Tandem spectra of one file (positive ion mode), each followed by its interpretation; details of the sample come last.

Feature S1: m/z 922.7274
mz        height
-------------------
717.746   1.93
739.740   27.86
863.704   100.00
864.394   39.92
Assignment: Ion formula probably C52H102NNaO8P+. Another ion of the same compound would help confirm this. RT = 26.0 min

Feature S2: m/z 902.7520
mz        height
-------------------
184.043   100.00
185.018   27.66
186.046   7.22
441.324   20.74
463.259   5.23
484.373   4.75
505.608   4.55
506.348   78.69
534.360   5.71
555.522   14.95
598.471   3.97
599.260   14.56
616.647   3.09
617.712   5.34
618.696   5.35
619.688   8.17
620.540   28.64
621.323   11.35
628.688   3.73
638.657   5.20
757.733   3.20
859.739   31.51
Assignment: Ion formula probably C52H103NO8P+. The selected precursor is its M+2 isotope peak. RT = 26.0 min

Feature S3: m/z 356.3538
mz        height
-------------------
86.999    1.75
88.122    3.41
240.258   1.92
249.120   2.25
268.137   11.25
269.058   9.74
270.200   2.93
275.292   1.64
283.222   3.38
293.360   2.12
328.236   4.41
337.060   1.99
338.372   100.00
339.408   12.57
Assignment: The ion is C22H46NO2+. Some main peaks are unassigned, so the spectrum may be mixed. RT = 26.0 min

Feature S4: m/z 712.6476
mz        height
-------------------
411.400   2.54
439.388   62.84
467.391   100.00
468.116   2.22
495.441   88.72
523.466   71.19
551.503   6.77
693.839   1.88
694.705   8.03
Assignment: The ion is C43H86NO6+. Some main peaks are unassigned, so the spectrum may be mixed. RT = 26.1 min

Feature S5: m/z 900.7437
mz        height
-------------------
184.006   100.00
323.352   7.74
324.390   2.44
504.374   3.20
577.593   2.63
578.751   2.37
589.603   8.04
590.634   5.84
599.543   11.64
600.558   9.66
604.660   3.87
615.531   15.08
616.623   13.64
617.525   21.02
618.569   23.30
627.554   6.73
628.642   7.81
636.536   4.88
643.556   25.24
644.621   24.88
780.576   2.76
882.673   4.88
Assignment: The ion is C52H103NO8P+. This scan alone may not settle the call. RT = 26.1 min

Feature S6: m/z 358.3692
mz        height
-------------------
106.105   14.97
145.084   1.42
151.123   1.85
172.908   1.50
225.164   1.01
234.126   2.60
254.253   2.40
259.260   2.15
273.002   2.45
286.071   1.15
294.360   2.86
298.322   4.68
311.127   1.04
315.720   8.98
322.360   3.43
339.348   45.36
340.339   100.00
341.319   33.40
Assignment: The ion is C22H48NO2+. This scan alone may not settle the call. RT = 26.2 min

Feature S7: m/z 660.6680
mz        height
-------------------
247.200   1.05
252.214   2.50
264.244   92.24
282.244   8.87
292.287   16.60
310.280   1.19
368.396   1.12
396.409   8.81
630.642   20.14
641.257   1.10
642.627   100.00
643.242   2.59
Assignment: The ion is C44H86NO2+. This scan alone may not settle the call. RT = 26.2 min

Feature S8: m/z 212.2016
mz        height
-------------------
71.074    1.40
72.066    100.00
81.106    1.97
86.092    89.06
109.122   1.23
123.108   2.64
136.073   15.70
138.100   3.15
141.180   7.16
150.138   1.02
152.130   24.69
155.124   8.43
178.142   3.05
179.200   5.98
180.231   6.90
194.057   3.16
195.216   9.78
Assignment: Ion formula probably C13H26NO+. This scan alone may not settle the call. Some main peaks are unassigned, so the spectrum may be mixed. RT = 26.4 min

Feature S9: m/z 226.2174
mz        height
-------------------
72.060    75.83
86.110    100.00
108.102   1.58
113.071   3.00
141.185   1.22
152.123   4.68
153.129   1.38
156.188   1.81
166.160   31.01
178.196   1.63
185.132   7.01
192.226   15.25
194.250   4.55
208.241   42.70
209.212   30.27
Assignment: Ion formula probably C14H28NO+. RT = 26.4 min

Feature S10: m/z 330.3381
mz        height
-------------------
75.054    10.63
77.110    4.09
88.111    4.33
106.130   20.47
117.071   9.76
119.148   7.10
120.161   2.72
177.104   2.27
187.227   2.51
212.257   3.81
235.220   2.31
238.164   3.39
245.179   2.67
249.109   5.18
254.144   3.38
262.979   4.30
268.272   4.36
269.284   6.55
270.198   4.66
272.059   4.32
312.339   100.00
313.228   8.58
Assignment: Ion formula probably C20H44NO2+. Some main peaks are unassigned, so the spectrum may be mixed. RT = 26.4 min

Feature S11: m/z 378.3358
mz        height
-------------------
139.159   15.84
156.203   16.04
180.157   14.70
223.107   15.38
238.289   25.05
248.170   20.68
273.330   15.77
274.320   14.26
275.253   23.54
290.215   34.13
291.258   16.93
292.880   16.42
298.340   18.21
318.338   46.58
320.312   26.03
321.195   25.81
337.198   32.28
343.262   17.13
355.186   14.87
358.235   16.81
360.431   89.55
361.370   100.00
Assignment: Ion formula probably C22H45NNaO2+. Another ion of the same compound would help confirm this. Some main peaks are unassigned, so the spectrum may be mixed. RT = 26.4 min

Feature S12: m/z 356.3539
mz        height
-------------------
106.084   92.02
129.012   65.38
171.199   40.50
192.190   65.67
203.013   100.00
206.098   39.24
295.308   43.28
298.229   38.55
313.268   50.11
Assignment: Ion formula probably C22H46NO2+. Some main peaks are unassigned, so the spectrum may be mixed. RT = 26.5 min

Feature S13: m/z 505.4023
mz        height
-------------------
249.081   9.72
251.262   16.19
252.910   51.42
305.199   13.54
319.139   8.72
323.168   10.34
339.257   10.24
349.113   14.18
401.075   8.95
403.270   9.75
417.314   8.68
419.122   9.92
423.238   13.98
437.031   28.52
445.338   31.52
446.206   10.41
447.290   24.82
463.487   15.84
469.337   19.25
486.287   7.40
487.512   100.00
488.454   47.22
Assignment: Ion formula probably C30H53N2O4+. This scan alone may not settle the call. Some main peaks are unassigned, so the spectrum may be mixed. RT = 26.5 min

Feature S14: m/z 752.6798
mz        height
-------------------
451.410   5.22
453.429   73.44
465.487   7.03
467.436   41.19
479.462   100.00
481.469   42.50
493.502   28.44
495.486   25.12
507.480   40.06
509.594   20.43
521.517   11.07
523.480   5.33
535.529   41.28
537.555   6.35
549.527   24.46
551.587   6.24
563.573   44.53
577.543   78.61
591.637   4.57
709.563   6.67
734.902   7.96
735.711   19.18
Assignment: Ion formula probably C46H90NO6+. RT = 26.5 min

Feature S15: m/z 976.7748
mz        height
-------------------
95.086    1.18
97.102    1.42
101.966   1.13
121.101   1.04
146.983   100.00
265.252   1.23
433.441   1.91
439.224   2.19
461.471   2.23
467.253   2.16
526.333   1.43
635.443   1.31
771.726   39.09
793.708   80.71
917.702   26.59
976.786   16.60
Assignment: Tentatively the lipid PC 48:2 (C56H108NO8P, [M+Na]+). RT = 26.6 min.
Assigned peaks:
146.983: C2H5NaO4P+
771.726: C51H95O4+
917.702: C53H99NaO8P+ loss of C3H9N
976.786: C56H108NNaO8P+ (precursor)

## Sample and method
Organism or sample type: Homo sapiens
MS platform: LTQ Orbitrap Velos
Sample: treatment: viral protein orf6 plasmid; material: cells; strain: HEK293T; time: 48 h
Study: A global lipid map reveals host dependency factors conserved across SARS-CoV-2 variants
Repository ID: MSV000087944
